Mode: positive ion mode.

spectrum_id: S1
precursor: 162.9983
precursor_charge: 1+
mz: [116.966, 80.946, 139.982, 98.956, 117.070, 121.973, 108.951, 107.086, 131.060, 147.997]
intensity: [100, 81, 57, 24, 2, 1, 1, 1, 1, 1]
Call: Likely inorganic or metal-containing ion. Observed at 7.0 min.

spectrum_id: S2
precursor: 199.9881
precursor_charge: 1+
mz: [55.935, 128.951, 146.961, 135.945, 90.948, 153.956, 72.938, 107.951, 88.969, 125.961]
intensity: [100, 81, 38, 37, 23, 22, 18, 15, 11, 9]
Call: Likely inorganic or metal-containing ion. Observed at 7.0 min.

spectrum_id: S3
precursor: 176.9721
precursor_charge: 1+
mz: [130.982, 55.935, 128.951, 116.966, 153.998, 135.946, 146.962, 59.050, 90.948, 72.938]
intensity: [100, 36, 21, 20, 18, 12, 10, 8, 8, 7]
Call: Likely inorganic or metal-containing ion. Observed at 7.0 min.

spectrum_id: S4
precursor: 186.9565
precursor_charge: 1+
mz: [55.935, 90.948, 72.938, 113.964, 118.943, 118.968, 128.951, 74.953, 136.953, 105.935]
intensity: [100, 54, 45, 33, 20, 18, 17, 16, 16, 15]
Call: Likely inorganic or metal-containing ion. Observed at 7.0 min.

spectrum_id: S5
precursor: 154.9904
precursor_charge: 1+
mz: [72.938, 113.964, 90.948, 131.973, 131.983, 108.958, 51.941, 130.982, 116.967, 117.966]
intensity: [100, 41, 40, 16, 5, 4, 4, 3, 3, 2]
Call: Likely inorganic or metal-containing ion. Observed at 7.1 min.

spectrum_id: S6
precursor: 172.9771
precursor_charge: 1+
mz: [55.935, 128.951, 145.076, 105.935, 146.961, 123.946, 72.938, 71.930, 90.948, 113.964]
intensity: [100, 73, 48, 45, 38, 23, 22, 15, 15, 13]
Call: Likely inorganic or metal-containing ion. Observed at 6.9 min.

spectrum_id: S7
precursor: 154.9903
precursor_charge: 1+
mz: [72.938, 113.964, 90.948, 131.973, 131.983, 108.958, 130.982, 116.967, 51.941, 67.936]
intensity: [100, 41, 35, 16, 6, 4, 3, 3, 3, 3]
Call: Likely inorganic or metal-containing ion. Observed at 6.9 min.

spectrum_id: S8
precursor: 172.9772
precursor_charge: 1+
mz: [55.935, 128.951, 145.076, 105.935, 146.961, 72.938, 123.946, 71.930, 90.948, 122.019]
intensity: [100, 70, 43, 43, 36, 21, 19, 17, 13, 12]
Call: Likely inorganic or metal-containing ion. Observed at 7.0 min.

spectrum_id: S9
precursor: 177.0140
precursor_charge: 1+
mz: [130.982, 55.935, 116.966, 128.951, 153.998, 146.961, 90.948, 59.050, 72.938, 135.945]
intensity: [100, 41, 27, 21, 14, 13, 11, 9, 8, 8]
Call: Likely inorganic or metal-containing ion. Observed at 7.0 min.

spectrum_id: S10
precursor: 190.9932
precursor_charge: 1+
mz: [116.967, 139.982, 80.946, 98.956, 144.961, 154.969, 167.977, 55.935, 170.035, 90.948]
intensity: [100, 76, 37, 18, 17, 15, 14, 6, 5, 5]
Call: Likely inorganic or metal-containing ion. Observed at 7.0 min.

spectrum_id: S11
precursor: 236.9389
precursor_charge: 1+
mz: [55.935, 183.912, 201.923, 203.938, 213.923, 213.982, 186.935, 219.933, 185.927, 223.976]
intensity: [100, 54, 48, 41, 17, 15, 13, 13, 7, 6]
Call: Likely inorganic or metal-containing ion. Observed at 7.1 min.

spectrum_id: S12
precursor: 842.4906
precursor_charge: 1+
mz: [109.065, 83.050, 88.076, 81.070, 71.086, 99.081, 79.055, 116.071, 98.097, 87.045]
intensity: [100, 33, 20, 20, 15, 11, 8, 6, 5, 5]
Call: [M+H]+ of C43H71NO15; a weak lead is CCCCCC(=O)OC1C(C)OC(OC2C(C)OC(OC3C(CC=O)CC(C)C(O)C=CC=CCC(C)OC(=O)CC(OC(C)=O)C3OC)C(O)C2N(C)C)CC1(C)O or something close to it. Observed at 7.1 min.
Ranked candidates for C43H71NO15 [M+H]+: CCCCCC(=O)OC1C(C)OC(OC2C(C)OC(OC3C(CC=O)CC(C)C(O)C=CC=CCC(C)OC(=O)CC(OC(C)=O)C3OC)C(O)C2N(C)C)CC1(C)O (16%); COC1C(OC(C)=O)CC(=O)OC(C)CC=CC=CC(O)C(C)CC(CC=O)C1OC1OC(C)C(OC2CC(C)(O)C(OC(=O)CCC(C)C)C(C)O2)C(N(C)C)C1O (10%); CCC(=O)OC1CC(=O)OC(C)CC=CC=CC(O)C(C)CC(CC=O)C(OC2OC(C)C(OC3CC(C)(O)C(OC(=O)CC(C)C)C(C)O3)C(N(C)C)C2O)C1OC (3%); something else (71%)
Peaks: m/z 71.086 C5H11+; m/z 79.055 C6H7+; m/z 81.070 C6H9+; m/z 83.050 C5H7O+; m/z 87.045 C4H7O2+; m/z 88.076 C4H10NO+; m/z 98.097 C6H12N+; m/z 99.081 C6H11O+; m/z 109.065 C7H9O+; m/z 116.071 C5H10NO2+

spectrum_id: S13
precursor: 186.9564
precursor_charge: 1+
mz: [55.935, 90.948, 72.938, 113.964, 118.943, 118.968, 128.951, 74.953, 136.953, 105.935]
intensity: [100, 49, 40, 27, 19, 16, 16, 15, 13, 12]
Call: Likely inorganic or metal-containing ion. Observed at 6.9 min.

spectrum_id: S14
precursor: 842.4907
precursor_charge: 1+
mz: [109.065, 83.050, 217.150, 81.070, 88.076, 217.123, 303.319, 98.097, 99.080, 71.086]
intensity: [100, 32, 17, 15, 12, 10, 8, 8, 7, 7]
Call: [M+H]+ of C43H71NO15; a weak lead is CCC(=O)OC1CC(=O)OC(C)CC=CC=CC(O)C(C)CC(CC=O)C(OC2OC(C)C(OC3CC(C)(O)C(OC(=O)CC(C)C)C(C)O3)C(N(C)C)C2O)C1OC or something close to it. Observed at 7.0 min.
Ranked candidates for C43H71NO15 [M+H]+: CCC(=O)OC1CC(=O)OC(C)CC=CC=CC(O)C(C)CC(CC=O)C(OC2OC(C)C(OC3CC(C)(O)C(OC(=O)CC(C)C)C(C)O3)C(N(C)C)C2O)C1OC (26%); CCCCCC(=O)OC1C(C)OC(OC2C(C)OC(OC3C(CC=O)CC(C)C(O)C=CC=CCC(C)OC(=O)CC(OC(C)=O)C3OC)C(O)C2N(C)C)CC1(C)O (19%); COC1C(OC(C)=O)CC(=O)OC(C)CC=CC=CC(O)C(C)CC(CC=O)C1OC1OC(C)C(OC2CC(C)(O)C(OC(=O)CCC(C)C)C(C)O2)C(N(C)C)C1O (6%); CCC(=O)OC1CC(=O)OC(C)CC(O)C=CC=CC(C)CC(CC=O)C(OC2OC(C)C(OC3CC(C)(O)C(OC(=O)CC(C)C)C(C)O3)C(N(C)C)C2O)C1OC (4%); something else (45%)
Peaks: m/z 71.086 C5H11+; m/z 81.070 C6H9+; m/z 83.050 C5H7O+; m/z 88.076 C4H10NO+; m/z 98.097 C6H12N+; m/z 99.080 C6H11O+; m/z 109.065 C7H9O+; m/z 217.123 C14H17O2+

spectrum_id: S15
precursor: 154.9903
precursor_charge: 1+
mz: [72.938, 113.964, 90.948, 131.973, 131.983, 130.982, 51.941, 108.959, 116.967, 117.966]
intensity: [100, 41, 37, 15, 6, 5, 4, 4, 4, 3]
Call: Likely inorganic or metal-containing ion. Observed at 7.0 min.

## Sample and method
Mass spectrometer: Q Exactive HF
Preparation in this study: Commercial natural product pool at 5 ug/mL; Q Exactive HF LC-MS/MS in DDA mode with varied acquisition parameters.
This injection: method: DDA, NCE 50; dose: 5 ug/mL; material: commercial natural products pool
Project: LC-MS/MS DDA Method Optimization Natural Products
Keywords: Natural compounds, Parameters, DDA
Repository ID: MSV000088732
